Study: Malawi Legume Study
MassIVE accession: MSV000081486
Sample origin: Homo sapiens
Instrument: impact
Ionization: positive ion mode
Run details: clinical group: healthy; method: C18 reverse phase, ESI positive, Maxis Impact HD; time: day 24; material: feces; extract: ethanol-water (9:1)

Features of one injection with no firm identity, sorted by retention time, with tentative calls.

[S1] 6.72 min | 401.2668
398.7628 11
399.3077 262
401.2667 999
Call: The ion is C23H38NaO4+. Another ion of the same compound would help confirm this.

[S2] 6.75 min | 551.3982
131.0030 110
149.0150 43
167.0228 43 C3H8N2O4P+
197.1211 96
206.1214 77
223.0517 46
243.1435 51
319.1917 44
337.2050 235
338.2093 51
355.2182 48
374.2598 999
374.7603 459
375.2624 134
375.7633 44
Call: Ion formula probably C31H56N2O4P+. Another ion of the same compound would help confirm this.

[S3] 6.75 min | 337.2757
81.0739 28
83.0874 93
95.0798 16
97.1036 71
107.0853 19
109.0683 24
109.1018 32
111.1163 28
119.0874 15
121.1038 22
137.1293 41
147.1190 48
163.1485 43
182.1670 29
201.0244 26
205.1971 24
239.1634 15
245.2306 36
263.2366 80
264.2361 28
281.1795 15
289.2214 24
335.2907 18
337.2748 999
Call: The ion is C21H37O3+. This scan alone may not settle the call.

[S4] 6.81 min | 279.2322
81.0717 295
83.0865 84 C6H11+
95.0855 295 C7H11+
97.1011 25 C7H13+
109.1025 170 C8H13+
110.1028 30
121.1049 28
123.1171 367 C9H15+
124.1254 61
135.1208 34
137.1023 23
137.1319 160
145.0975 33
149.1302 31
161.1320 31
163.1492 44 C12H19+
173.1310 26
177.1279 35 C12H17O+
179.1468 36
181.1237 53 C11H17O2+ loss of C7H14
191.1475 36
195.1409 44
205.1604 24 C14H21O+ loss of C4H10O
209.1533 64
223.1719 72
237.1900 37
261.2234 81 C18H29O+ loss of H2O
279.2327 999 C18H31O2+ precursor
Call: The ion is C18H31O2+. This scan alone may not settle the call.

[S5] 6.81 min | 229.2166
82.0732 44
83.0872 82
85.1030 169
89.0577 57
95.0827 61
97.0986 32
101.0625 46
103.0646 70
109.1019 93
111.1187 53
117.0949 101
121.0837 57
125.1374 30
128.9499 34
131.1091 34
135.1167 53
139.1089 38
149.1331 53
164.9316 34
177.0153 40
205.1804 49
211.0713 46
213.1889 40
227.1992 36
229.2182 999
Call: C14H29O2+; most likely C14H28O2 as [M+H]+. No structure assigned.

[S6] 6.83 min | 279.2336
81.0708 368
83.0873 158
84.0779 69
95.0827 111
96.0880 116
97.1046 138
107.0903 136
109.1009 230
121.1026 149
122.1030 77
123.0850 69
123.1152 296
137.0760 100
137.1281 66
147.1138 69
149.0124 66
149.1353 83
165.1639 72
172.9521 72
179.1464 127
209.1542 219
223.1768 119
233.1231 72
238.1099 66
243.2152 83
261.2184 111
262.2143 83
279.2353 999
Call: Fragments with one fitting formula: 165.1639 C12H21+, 109.1009 C8H13+, 81.0708 C6H9+. No confident formula. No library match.

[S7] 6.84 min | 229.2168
81.0708 10 C6H9+
83.0499 21 C5H7O+
83.0865 44 C6H11+
85.0646 15 C5H9O+
85.1025 131 C6H13+
87.0452 14 C4H7O2+
89.0613 155
93.0699 16 C7H9+
95.0879 34
97.0661 15 C6H9O+
97.1020 36 C7H13+
99.1207 18
101.0611 17 C5H9O2+
103.0762 106 C5H11O2+
107.0721 10
109.1015 13 C8H13+
111.0809 16 C7H11O+
117.0919 82 C6H13O2+
121.0877 12
121.1010 15 C9H13+
125.0984 14
131.1057 27
139.1117 14
145.1214 13
159.1379 17 C9H19O2+ loss of C5H10
173.1537 11 C10H21O2+ loss of C4H8
191.1768 21
229.2164 999 C14H29O2+ precursor
Call: The ion is C14H29O2+. Likely class: Fatty Acyls. This scan alone may not settle the call.

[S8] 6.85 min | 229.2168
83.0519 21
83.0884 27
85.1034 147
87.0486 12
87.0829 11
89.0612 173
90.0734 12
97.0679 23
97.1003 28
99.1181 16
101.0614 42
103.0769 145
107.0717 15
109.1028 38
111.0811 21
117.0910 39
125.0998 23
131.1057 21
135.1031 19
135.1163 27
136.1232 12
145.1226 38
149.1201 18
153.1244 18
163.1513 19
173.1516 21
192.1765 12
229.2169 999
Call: The ion is C14H29O2+. This scan alone may not settle the call.

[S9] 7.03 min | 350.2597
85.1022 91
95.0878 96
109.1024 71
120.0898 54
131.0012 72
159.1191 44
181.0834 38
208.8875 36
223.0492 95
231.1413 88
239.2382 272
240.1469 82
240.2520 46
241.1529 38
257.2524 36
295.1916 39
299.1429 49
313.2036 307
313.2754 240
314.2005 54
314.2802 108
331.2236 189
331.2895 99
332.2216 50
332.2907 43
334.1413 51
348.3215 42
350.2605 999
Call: Fragments with one fitting formula: 85.1022 C6H13+. No confident formula. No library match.

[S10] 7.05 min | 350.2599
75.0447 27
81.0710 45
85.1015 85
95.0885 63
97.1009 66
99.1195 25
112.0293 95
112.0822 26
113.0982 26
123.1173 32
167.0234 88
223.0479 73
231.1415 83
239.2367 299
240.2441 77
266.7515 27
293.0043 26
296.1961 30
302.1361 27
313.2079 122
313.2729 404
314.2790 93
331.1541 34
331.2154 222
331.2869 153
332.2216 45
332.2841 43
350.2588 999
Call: Fragments with one fitting formula: 123.1173 C9H15+, 97.1009 C7H13+, 85.1015 C6H13+, 75.0447 C3H7O2+. No confident formula. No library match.

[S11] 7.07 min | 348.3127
80.0847 143
97.1039 89
109.1026 193 C8H13+
112.0195 95
121.0303 98
127.1530 95
130.0343 95
130.9991 114
132.0024 98
152.1513 70
161.1315 76
165.1152 76
169.0187 79
195.0769 95
224.1113 149
231.1333 111
239.2388 783 C16H31O+
240.2431 86
313.1953 155
313.2172 254
313.2740 999 C19H37O3+ loss of H2O + NH3
314.2230 105
314.2829 124
315.7406 82
331.2168 444
331.2854 216 C19H39O4+ loss of NH3
332.2593 73
338.9246 86
Call: A weak lead: MG 16:0, C19H38O4, [M+NH4]+.

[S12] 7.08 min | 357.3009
81.0684 118
83.0858 276 C6H11+
85.1001 48
90.9781 56
93.0732 72
95.0880 54
97.0671 107
107.0854 79 C8H11+
109.1017 65 C8H13+
121.1004 244
135.1182 276 C10H15+
143.1048 47
149.1325 132 C11H17+
153.1288 52 C10H17O+
163.0747 61
163.1497 44
247.2473 193
248.2487 103
265.1601 55
265.2524 999 C18H33O+ loss of C3H8O3
266.2574 240
283.2675 92
289.3412 56
332.1246 50
339.2893 575 C21H39O3+ loss of H2O
340.2919 168
355.2781 198
357.3011 182 C21H41O4+ precursor
Call: C21H41O4+; most likely C21H40O4 as [M+H]+. No structure assigned. Likely class: Glycerolipids. This scan alone may not settle the call.

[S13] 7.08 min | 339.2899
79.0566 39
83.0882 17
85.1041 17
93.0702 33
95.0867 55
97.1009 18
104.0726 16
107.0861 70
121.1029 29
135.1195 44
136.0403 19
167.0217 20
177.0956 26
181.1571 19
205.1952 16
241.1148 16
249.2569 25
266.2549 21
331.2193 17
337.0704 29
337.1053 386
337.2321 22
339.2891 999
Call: Ion formula probably C21H39O3+.

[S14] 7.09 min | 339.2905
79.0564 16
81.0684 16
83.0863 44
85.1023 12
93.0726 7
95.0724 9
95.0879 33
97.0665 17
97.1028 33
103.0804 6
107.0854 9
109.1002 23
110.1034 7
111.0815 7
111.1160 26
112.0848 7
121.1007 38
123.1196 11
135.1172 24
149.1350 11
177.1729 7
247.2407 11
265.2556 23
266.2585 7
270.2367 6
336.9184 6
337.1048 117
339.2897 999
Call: The ion is C21H39O3+. This scan alone may not settle the call.

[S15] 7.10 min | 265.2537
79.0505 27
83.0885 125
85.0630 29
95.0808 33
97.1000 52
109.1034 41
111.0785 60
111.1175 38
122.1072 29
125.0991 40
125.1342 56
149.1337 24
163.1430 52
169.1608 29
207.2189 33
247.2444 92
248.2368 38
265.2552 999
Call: Neutral losses: H2O to 247.2444. Fragments with one fitting formula: 149.1337 C11H17+, 111.1175 C8H15+. No confident formula. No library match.

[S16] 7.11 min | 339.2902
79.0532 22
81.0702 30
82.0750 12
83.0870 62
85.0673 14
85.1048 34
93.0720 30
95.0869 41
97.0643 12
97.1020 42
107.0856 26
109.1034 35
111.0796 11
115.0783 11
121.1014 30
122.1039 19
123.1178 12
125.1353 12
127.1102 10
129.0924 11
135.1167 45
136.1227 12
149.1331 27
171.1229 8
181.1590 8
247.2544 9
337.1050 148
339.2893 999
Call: The ion is C21H39O3+. This scan alone may not settle the call.

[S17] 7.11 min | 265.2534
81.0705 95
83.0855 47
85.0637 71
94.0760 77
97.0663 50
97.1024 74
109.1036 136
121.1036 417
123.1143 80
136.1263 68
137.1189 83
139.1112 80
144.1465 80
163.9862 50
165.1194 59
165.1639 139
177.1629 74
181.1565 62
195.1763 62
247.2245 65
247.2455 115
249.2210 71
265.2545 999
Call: The ion is C18H33O+.

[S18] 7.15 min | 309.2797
81.0714 182
83.0870 351
95.0866 341 C7H11+
97.1002 312
109.1020 194 C8H13+
121.1014 103 C9H13+
123.1190 270
125.0969 102 C8H13O+
125.1314 216
133.1022 275 C10H13+
135.1181 176 C10H15+
137.1315 102
143.1081 93 C8H15O2+
147.1171 106 C11H15+
151.1120 117 C10H15O+
157.1219 119 C9H17O2+
161.1332 174 C12H17+
163.1479 170 C12H19+
165.1636 134 C12H21+
175.1514 112
179.1788 176
181.1603 89 C12H21O+
199.1702 113 C12H23O2+
245.2284 609 C18H29+ loss of C2H8O2
246.2305 185
263.2381 999 C18H31O+ loss of C2H6O
264.2386 95
309.2797 309 C20H37O2+ precursor
Call: C20H37O2+; most likely C20H36O2 as [M+H]+. No structure assigned. This scan alone may not settle the call.

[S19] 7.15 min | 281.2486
81.0715 267
83.0868 568 C6H11+
85.1028 138
95.0859 475 C7H11+
97.1025 999 C7H13+
107.0875 146
109.1014 360 C8H13+
111.1177 419 C8H15+
119.0867 204 C9H11+
121.1005 144
123.1183 175 C9H15+
125.1329 212 C9H17+
133.1019 273 C10H13+
137.0983 170
139.1487 149 C10H19+
147.1163 252
149.1323 249 C11H17+
151.1136 203
161.1325 254
163.1500 237
165.1290 279 C11H17O+
167.1424 165
193.1612 350
221.2241 144
245.2285 827 C18H29+ loss of 2 H2O
263.2379 867 C18H31O+ loss of H2O
264.2375 158
281.2475 229 C18H33O2+ precursor
Call: The ion is C18H33O2+. This scan alone may not settle the call.
